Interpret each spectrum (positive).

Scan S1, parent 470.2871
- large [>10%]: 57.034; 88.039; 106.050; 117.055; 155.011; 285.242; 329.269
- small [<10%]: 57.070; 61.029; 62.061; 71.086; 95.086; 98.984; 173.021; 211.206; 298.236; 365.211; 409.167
Tentative composition C21H45NO8P+. This ion alone may not settle the call. (p = 0.80). RT = 335 s.
Fragment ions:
- 57.034 = C3H5O+
- 57.070 = C4H9+
- 61.029 = C2H5O2+
- 71.086 = C5H11+
- 88.039 = C3H6NO2+
- 98.984 = H4O4P+
- 106.050 = C3H8NO3+
- 117.055 = C5H9O3+
- 155.011 = C3H8O5P+
- 173.021 = C3H10O6P+
- 211.206 = C14H27O+
- 285.242 = C17H33O3+ (C4H12NO5P lost)
- 329.269 = C19H37O4+ (C2H8NO4P lost)

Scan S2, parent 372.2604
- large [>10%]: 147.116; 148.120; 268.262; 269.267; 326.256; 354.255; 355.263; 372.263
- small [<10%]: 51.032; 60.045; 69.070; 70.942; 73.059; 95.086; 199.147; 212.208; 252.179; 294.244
Precursor loses CH2O2 to 326.256. Small ions: 147.116 C11H15+, 95.086 C7H11+, 69.070 C5H9+, 60.045 C2H6NO+. RT = 334 s

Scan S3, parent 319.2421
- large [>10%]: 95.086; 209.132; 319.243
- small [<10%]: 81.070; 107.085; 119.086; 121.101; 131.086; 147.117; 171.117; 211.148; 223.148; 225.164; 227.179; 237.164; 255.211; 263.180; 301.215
Candidate ion formulas, none certain: C24H31+, score 0.77. If C24H31+: fragment formulas: 263.180 C20H23+, 255.211 C19H27+, 237.164 C18H21+, 227.179 C17H23+, 225.164 C17H21+, 223.148 C17H19+, 211.148 C16H19+, 209.132 C16H17+, 171.117 C13H15+, 147.117 C11H15+, 131.086 C10H11+, 119.086 C9H11+, 107.085 C8H11+, 95.086 C7H11+, 81.070 C6H9+. Precursor loses C4H8 to 263.180. RT = 327 s

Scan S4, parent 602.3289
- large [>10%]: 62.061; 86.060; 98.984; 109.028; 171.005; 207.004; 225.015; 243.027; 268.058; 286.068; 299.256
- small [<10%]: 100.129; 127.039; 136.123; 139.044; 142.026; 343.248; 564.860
Small ions: 127.039 C6H7O3+, 109.028 C6H5O2+, 86.060 C4H8NO+, 62.061 C2H8NO+. RT = 349 s

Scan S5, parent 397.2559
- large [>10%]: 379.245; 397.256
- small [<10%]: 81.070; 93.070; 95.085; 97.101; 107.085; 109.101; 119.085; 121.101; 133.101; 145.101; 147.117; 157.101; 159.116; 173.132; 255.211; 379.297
Tentative composition C20H38NaO6+. This ion alone may not settle the call. (p = 0.51). RT = 326 s.
Fragment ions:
- 81.070 = C6H9+
- 93.070 = C7H9+
- 95.085 = C7H11+
- 97.101 = C7H13+
- 107.085 = C8H11+
- 109.101 = C8H13+
- 119.085 = C9H11+
- 133.101 = C10H13+
- 145.101 = C11H13+
- 147.117 = C11H15+
- 157.101 = C12H13+
- 159.116 = C12H15+
- 173.132 = C13H17+
- 255.211 = C19H27+ (CH11NaO6 lost)
- 379.245 = C20H36NaO5+ (H2O lost)
- 397.256 = C20H38NaO6+ precursor

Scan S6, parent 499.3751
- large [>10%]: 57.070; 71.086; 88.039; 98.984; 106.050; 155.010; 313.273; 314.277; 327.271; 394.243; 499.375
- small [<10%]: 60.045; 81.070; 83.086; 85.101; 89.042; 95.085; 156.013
Small ions: 106.050 C3H8NO3+, 95.085 C7H11+, 88.039 C3H6NO2+, 85.101 C6H13+, 83.086 C6H11+, 81.070 C6H9+, 71.086 C5H11+, 60.045 C2H6NO+, 57.070 C4H9+. RT = 367 s

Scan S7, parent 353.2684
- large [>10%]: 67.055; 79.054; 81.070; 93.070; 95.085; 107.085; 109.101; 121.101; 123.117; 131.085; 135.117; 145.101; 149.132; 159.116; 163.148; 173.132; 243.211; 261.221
Tentatively the lipid MG 18:3 (C21H36O4, [M+H]+). (p = 0.57). RT = 356 s.
Fragment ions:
- 67.055 = C5H7+
- 79.054 = C6H7+
- 81.070 = C6H9+
- 93.070 = C7H9+
- 95.085 = C7H11+
- 107.085 = C8H11+
- 109.101 = C8H13+
- 123.117 = C9H15+
- 131.085 = C10H11+
- 135.117 = C10H15+
- 145.101 = C11H13+
- 149.132 = C11H17+
- 159.116 = C12H15+ (C9H22O4 lost)
- 163.148 = C12H19+ (C9H18O4 lost)
- 173.132 = C13H17+ (C8H20O4 lost)
- 243.211 = C18H27+ (C3H10O4 lost)
- 261.221 = C18H29O+ (C3H8O3 lost)

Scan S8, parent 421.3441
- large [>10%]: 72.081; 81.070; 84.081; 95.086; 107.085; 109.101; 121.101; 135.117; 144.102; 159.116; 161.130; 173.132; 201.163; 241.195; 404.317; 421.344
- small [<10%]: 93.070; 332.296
C25H45N2O3+; most likely C25H44N2O3 as [M+H]+. No structure assigned. (p = 0.85). RT = 341 s.
Fragment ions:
- 72.081 = C4H10N+
- 81.070 = C6H9+
- 84.081 = C5H10N+
- 93.070 = C7H9+
- 95.086 = C7H11+
- 107.085 = C8H11+
- 109.101 = C8H13+
- 135.117 = C10H15+
- 144.102 = C7H14NO2+
- 159.116 = C12H15+
- 173.132 = C13H17+
- 201.163 = C15H21+
- 404.317 = C25H42NO3+ (NH3 lost)
- 421.344 = C25H45N2O3+ precursor

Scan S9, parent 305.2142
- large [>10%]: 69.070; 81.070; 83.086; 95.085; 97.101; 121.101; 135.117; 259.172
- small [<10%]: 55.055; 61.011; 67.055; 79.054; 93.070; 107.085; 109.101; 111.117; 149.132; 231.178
C16H33O3S+; most likely C16H32O3S as [M+H]+. No structure assigned. (p = 0.78). RT = 360 s.
Fragment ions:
- 55.055 = C4H7+
- 61.011 = C2H5S+
- 67.055 = C5H7+
- 69.070 = C5H9+
- 79.054 = C6H7+
- 81.070 = C6H9+
- 83.086 = C6H11+
- 93.070 = C7H9+
- 95.085 = C7H11+
- 97.101 = C7H13+
- 107.085 = C8H11+ (C8H22O3S lost)
- 109.101 = C8H13+ (C8H20O3S lost)
- 111.117 = C8H15+ (C8H18O3S lost)
- 135.117 = C10H15+ (C6H18O3S lost)
- 149.132 = C11H17+ (C5H16O3S lost)
- 231.178 = C13H27OS+ (C3H6O2 lost)
- 259.172 = C14H27O2S+ (C2H6O lost)

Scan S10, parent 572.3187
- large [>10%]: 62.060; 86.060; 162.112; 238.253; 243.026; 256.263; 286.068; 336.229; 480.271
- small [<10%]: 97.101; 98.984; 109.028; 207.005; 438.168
Candidate ion formulas, none certain: C25H51NO11P+, score 0.57; C30H47NNaO8+, score 0.37. If C25H51NO11P+: fragments: 480.271 C22H43NO8P+, 336.229 C16H35NO4P+, 286.068 C8H17NO8P+, 256.263 C16H34NO+, 243.026 C6H12O8P+, 238.253 C16H32N+, 207.005 C6H8O6P+, 162.112 C7H16NO3+, 109.028 C6H5O2+, 98.984 H4O4P+, 97.101 C7H13+, 86.060 C4H8NO+, 62.060 C2H8NO+. RT = 343 s

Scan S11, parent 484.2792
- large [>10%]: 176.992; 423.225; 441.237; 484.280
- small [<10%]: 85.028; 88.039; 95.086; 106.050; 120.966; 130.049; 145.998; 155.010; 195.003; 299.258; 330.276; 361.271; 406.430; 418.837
Tentatively the lipid LPE O-18:3 (C23H44NO6P, [M+Na]+). (p = 0.61). RT = 370 s.
Fragment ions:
- 88.039 = C3H6NO2+
- 145.998 = C2H6NNaO3P+
- 176.992 = C3H7NaO5P+
- 195.003 = C3H9NaO6P+
- 299.258 = C18H35O3+ (C5H9NNaO3P lost)
- 361.271 = C21H38NaO3+ (C2H6NO3P lost)
- 423.225 = C21H37NaO5P+ (C2H7NO lost)
- 441.237 = C21H39NaO6P+ (C2H5N lost)
- 484.280 = C23H44NNaO6P+ precursor

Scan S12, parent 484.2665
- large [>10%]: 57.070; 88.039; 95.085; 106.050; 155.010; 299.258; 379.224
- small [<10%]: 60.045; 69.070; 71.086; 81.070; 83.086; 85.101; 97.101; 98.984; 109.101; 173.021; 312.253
Tentatively the lipid LPS 15:0 (C21H42NO9P, [M+H]+). (p = 0.60). RT = 343 s.
Fragment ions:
- 57.070 = C4H9+
- 60.045 = C2H6NO+
- 69.070 = C5H9+
- 71.086 = C5H11+
- 81.070 = C6H9+
- 83.086 = C6H11+
- 85.101 = C6H13+
- 88.039 = C3H6NO2+
- 95.085 = C7H11+
- 97.101 = C7H13+
- 98.984 = H4O4P+
- 106.050 = C3H8NO3+
- 109.101 = C8H13+
- 155.010 = C3H8O5P+
- 173.021 = C3H10O6P+
- 299.258 = C18H35O3+ (C3H8NO6P lost)
- 312.253 = C18H34NO3+ (C3H9O6P lost)
- 379.224 = C18H36O6P+ (C3H7NO3 lost)

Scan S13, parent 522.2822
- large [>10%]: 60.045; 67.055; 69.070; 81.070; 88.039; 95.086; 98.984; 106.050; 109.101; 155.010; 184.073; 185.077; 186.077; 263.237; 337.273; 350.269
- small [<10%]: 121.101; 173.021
Probably LPS 18:2, C24H44NO9P, as [M+H]+. (p = 0.80). RT = 356 s.
Fragment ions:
- 60.045 = C2H6NO+
- 67.055 = C5H7+
- 69.070 = C5H9+
- 81.070 = C6H9+
- 88.039 = C3H6NO2+
- 95.086 = C7H11+
- 98.984 = H4O4P+
- 106.050 = C3H8NO3+
- 109.101 = C8H13+
- 155.010 = C3H8O5P+
- 173.021 = C3H10O6P+
- 184.073 = C5H15NO4P+
- 263.237 = C18H31O+
- 337.273 = C21H37O3+ (C3H8NO6P lost)
- 350.269 = C21H36NO3+ (C3H9O6P lost)

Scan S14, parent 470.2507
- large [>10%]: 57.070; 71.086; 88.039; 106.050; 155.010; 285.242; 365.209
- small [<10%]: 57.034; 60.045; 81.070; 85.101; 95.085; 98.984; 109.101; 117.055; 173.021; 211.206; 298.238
Tentatively the lipid LPS 14:0 (C20H40NO9P, [M+H]+). (p = 0.59). RT = 332 s.
Fragment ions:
- 57.034 = C3H5O+
- 57.070 = C4H9+
- 60.045 = C2H6NO+
- 71.086 = C5H11+
- 81.070 = C6H9+
- 85.101 = C6H13+
- 88.039 = C3H6NO2+
- 95.085 = C7H11+
- 98.984 = H4O4P+
- 106.050 = C3H8NO3+
- 109.101 = C8H13+
- 117.055 = C5H9O3+
- 155.010 = C3H8O5P+
- 173.021 = C3H10O6P+
- 211.206 = C14H27O+
- 285.242 = C17H33O3+ (C3H8NO6P lost)
- 298.238 = C17H32NO3+ (C3H9O6P lost)
- 365.209 = C17H34O6P+ (C3H7NO3 lost)

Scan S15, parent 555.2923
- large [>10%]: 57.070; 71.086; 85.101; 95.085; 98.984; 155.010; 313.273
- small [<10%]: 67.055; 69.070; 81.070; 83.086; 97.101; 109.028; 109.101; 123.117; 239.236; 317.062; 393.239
Probably LPI 16:0, C25H49O12P, as [M+H-H2O]+. (p = 0.83). RT = 362 s.
Fragment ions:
- 57.070 = C4H9+
- 67.055 = C5H7+
- 69.070 = C5H9+
- 71.086 = C5H11+
- 81.070 = C6H9+
- 83.086 = C6H11+
- 85.101 = C6H13+
- 95.085 = C7H11+
- 97.101 = C7H13+
- 98.984 = H4O4P+
- 109.028 = C6H5O2+
- 109.101 = C8H13+
- 123.117 = C9H15+
- 155.010 = C3H8O5P+
- 239.236 = C16H31O+
- 313.273 = C19H37O3+
- 317.062 = C9H18O10P+
- 393.239 = C19H38O6P+ (C6H10O5 lost)

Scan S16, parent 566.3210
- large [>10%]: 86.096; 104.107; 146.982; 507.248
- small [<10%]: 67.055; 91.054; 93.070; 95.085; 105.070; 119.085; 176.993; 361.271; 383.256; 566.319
Tentatively the lipid LPC 20:4 (C28H50NO7P, [M+Na]+). (p = 0.54). RT = 365 s.
Fragment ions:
- 86.096 = C5H12N+
- 104.107 = C5H14NO+
- 146.982 = C2H5NaO4P+
- 507.248 = C25H41NaO7P+ (C3H9N lost)
- 566.319 = C28H50NNaO7P+ precursor

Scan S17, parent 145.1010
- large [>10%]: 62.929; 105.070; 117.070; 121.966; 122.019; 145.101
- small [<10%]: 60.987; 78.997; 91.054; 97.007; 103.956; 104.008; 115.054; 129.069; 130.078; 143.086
Composition C11H13+; not identified further. A better scan would help confirm this. Much of the strong signal is not assigned to this ion. RT = 328 s

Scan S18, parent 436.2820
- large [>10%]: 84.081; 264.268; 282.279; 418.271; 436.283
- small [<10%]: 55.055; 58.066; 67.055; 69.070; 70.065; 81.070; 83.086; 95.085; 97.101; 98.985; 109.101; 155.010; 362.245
Probably LPE O-16:2, C21H42NO6P, as [M+H]+. (p = 0.75). RT = 358 s.
Fragment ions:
- 55.055 = C4H7+
- 58.066 = C3H8N+
- 67.055 = C5H7+
- 69.070 = C5H9+
- 70.065 = C4H8N+
- 81.070 = C6H9+
- 83.086 = C6H11+
- 84.081 = C5H10N+
- 95.085 = C7H11+
- 98.985 = H4O4P+
- 109.101 = C8H13+
- 155.010 = C3H8O5P+
- 264.268 = C18H34N+ (C3H9O6P lost)
- 282.279 = C18H36NO+ (C3H7O5P lost)
- 362.245 = C18H37NO4P+ (C3H6O2 lost)
- 418.271 = C21H41NO5P+ (H2O lost)
- 436.283 = C21H43NO6P+ precursor

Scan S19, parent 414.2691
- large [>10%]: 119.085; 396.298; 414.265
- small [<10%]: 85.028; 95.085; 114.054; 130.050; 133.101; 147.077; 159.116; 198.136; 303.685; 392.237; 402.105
Candidate ion formulas, none certain: C18H40NO9+, score 0.42. Small ions: 147.077 C5H11N2O3+, 133.101 C10H13+, 130.050 C5H8NO3+, 119.085 C9H11+, 85.028 C4H5O2+. RT = 351 s

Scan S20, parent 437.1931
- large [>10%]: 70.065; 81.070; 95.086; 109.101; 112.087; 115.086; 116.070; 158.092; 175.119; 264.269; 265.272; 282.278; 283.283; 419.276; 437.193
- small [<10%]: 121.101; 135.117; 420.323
Small ions: 158.092 C6H12N3O2+, 135.117 C10H15+, 116.070 C5H10NO2+, 115.086 C5H11N2O+, 112.087 C5H10N3+, 109.101 C8H13+, 95.086 C7H11+, 81.070 C6H9+, 70.065 C4H8N+. RT = 357 s

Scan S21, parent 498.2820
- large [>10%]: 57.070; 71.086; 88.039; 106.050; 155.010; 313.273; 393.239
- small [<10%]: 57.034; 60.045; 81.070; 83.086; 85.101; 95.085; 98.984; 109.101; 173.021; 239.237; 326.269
Tentatively the lipid LPS 16:0 (C22H44NO9P, [M+H]+). (p = 0.61). RT = 367 s.
Fragment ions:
- 57.070 = C4H9+
- 60.045 = C2H6NO+
- 71.086 = C5H11+
- 81.070 = C6H9+
- 83.086 = C6H11+
- 85.101 = C6H13+
- 88.039 = C3H6NO2+
- 95.085 = C7H11+
- 98.984 = H4O4P+
- 106.050 = C3H8NO3+
- 109.101 = C8H13+
- 155.010 = C3H8O5P+
- 173.021 = C3H10O6P+
- 239.237 = C16H31O+
- 313.273 = C19H37O3+ (C3H8NO6P lost)
- 326.269 = C19H36NO3+ (C3H9O6P lost)
- 393.239 = C19H38O6P+ (C3H7NO3 lost)

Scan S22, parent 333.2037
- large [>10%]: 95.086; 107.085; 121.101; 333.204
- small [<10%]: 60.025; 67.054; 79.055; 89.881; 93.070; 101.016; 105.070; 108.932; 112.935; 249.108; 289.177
Tentative composition C18H30NaO4+. This ion alone may not settle the call. (p = 0.69). RT = 356 s.
Fragment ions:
- 67.054 = C5H7+
- 79.055 = C6H7+
- 93.070 = C7H9+
- 95.086 = C7H11+
- 105.070 = C8H9+
- 107.085 = C8H11+
- 289.177 = C16H26NaO3+ (C2H4O lost)
- 333.204 = C18H30NaO4+ precursor

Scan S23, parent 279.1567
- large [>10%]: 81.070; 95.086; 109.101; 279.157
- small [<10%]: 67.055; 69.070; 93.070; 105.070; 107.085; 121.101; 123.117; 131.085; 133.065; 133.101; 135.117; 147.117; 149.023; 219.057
Tentative composition C14H24NaO4+. (p = 0.59). RT = 327 s.
Fragment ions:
- 67.055 = C5H7+
- 69.070 = C5H9+
- 81.070 = C6H9+ (C8H15NaO4 lost)
- 93.070 = C7H9+ (C7H15NaO4 lost)
- 95.086 = C7H11+ (C7H13NaO4 lost)
- 105.070 = C8H9+ (C6H15NaO4 lost)
- 107.085 = C8H11+ (C6H13NaO4 lost)
- 109.101 = C8H13+ (C6H11NaO4 lost)
- 123.117 = C9H15+ (C5H9NaO4 lost)
- 131.085 = C10H11+ (C4H13NaO4 lost)
- 133.065 = C9H9O+ (C5H15NaO3 lost)
- 133.101 = C10H13+ (C4H11NaO4 lost)
- 135.117 = C10H15+ (C4H9NaO4 lost)
- 147.117 = C11H15+ (C3H9NaO4 lost)
- 279.157 = C14H24NaO4+ precursor

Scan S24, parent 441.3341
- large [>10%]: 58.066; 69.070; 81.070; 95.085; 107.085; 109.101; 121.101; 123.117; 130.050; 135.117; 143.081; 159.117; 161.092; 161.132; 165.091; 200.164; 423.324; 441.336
Tentative composition C29H45O3+. A better scan would help confirm this. (p = 0.79). RT = 339 s.
Fragment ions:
- 69.070 = C5H9+
- 81.070 = C6H9+
- 95.085 = C7H11+
- 107.085 = C8H11+
- 109.101 = C8H13+
- 123.117 = C9H15+
- 135.117 = C10H15+
- 159.117 = C12H15+
- 161.132 = C12H17+
- 165.091 = C10H13O2+
- 423.324 = C29H43O2+ (H2O lost)
- 441.336 = C29H45O3+ precursor
Candidates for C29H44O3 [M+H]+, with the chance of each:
- Vatiquinone, CC(C)=CCCC(C)=CCCC(C)=CCCC(C)(O)CCC1=C(C)C(=O)C(C)=C(C)C1=O 29%
- 13'-hydroxy-alpha-tocotrienol, CC(=CCCC(C)=CCCC(C)=CCCC1(C)CCc2c(C)c(O)c(C)c(C)c2O1)CO 9%
- CC(C)=CCCC(C)=CCCC(C)=CCCC1(C)CCc2c(CO)c(O)c(C)c(C)c2O1 4%
- none of these 58%

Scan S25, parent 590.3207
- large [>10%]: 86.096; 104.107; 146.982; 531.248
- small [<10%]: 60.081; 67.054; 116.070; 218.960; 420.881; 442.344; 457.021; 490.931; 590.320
Tentatively the lipid LPC 22:6 (C30H50NO7P, [M+Na]+). (p = 0.68). RT = 365 s.
Fragment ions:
- 86.096 = C5H12N+
- 104.107 = C5H14NO+
- 146.982 = C2H5NaO4P+
- 531.248 = C27H41NaO7P+ (C3H9N lost)
- 590.320 = C30H50NNaO7P+ precursor

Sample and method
Source given for the study: environmental samples
Acquired on: Q Exactive
Method: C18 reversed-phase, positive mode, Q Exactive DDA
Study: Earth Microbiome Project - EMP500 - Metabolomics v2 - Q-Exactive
